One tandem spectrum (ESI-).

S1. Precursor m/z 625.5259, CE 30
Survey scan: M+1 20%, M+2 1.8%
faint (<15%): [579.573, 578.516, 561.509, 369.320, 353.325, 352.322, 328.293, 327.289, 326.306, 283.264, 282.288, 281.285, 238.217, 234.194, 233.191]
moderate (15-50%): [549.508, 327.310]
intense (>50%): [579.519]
Composition C37H70NO6-; not identified further. What was isolated is the M+1 isotope of that ion. Observed at 688 s.

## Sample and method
Species: Helicoverpa armigera
Acquired on: Thermo Fusion Tribrid Orbitrap
Preparation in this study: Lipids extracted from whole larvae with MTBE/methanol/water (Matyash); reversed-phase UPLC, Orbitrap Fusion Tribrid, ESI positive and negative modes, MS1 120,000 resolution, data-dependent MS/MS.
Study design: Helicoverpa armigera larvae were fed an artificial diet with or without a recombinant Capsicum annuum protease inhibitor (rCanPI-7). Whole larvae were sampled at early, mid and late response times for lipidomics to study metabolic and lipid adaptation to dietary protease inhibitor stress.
Time: early response (0.5-6 h)
Treatment: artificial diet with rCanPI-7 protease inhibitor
Material: whole larvae
Medium: artificial diet
Method: negative mode
Title: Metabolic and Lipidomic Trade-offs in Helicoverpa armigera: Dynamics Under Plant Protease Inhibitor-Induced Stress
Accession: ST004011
